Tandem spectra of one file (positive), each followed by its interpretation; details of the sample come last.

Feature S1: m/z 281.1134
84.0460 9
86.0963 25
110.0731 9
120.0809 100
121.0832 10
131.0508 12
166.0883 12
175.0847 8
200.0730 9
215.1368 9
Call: Tentatively Asp-Phe, NC(CC(=O)O)C(=O)NC(Cc1ccccc1)C(=O)O or a related isomer (C13H16N2O5, [M+H]+). Likely class: Carboxylic acids and derivatives. (p = 0.58). tR 129 s.
Chance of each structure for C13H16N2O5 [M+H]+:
- Asp-Phe, NC(CC(=O)O)C(=O)NC(Cc1ccccc1)C(=O)O (0.58)
- H-phe-asp-oh, NC(Cc1ccccc1)C(=O)NC(CC(=O)O)C(=O)O (0.23)
- beta-aspartyl-phenylalanine, NC(CC(=O)NC(Cc1ccccc1)C(=O)O)C(=O)O (0.04)
- something else (0.15)

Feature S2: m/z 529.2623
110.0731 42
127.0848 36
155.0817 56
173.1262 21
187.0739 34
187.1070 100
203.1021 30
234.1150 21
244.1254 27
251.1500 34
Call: Ion formula probably C22H37N6O9+. The call may need more than this one scan. (p = 0.66). tR 131 s.

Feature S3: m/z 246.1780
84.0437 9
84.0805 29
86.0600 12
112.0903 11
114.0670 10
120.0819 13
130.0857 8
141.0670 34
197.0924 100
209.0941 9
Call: No confident formula. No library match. tR 131 s.

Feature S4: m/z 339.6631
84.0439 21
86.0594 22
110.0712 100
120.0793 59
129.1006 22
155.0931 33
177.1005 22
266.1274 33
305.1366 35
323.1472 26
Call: Fragments with one fitting formula: 86.0594 C4H8NO+, 84.0439 C4H6NO+. Often a marker: 84.0439 (glutamate or glutamine fragment); isomers are possible. No confident formula. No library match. tR 132 s.

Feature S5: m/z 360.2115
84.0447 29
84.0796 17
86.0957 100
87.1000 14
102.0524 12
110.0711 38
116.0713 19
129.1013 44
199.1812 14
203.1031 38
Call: Fragments with one fitting formula: 116.0713 C5H10NO2+, 110.0711 C5H8N3+, 86.0957 C5H12N+, 84.0447 C4H6NO+. Often a marker: 110.0711 (histidine immonium), 86.0957 (leucine or isoleucine immonium), 84.0447 (glutamate or glutamine fragment); isomers are possible. No confident formula. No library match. tR 132 s.

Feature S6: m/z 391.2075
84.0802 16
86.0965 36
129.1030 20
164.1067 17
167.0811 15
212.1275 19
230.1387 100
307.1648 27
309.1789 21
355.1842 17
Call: C17H31N2O8+; most likely C17H30N2O8 as [M+H]+. No structure assigned. Likely class: Carboxylic acids and derivatives. This scan alone may not settle the call. (p = 0.87). tR 133 s.
Chance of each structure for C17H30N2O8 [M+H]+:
- CC(C)CC(NCC(=O)C(O)C(O)C(O)CO)C(=O)N1CCCC1C(=O)O (in silico) (0.16)
- something else (0.84)

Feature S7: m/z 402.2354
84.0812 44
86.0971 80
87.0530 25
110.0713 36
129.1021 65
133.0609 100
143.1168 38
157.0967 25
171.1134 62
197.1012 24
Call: C17H32N5O6+; most likely C17H31N5O6 as [M+H]+. No structure assigned. (p = 0.73). tR 133 s.

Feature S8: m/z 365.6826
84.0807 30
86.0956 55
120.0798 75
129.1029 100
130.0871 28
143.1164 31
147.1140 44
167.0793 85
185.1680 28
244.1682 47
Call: Fragments with one fitting formula: 130.0871 C6H12NO2+, 129.1029 C6H13N2O+, 120.0798 C8H10N+, 86.0956 C5H12N+, 84.0807 C5H10N+. Often a marker: 120.0798 (phenylalanine immonium), 86.0956 (leucine or isoleucine immonium), 84.0807 (lysine or pipecolate immonium); isomers are possible. No confident formula. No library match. tR 146 s.

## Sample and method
Acquired on: maXis
Sample: method: polar C18 reverse phase, positive ESI, maXis Q-ToF; medium: reinforced clostridial medium with bile salts; run type: medium control; extract: methanol; strain: Bifidobacterium longum subsp. longum 1_6B; time: 72 h anaerobic incubation
Dataset: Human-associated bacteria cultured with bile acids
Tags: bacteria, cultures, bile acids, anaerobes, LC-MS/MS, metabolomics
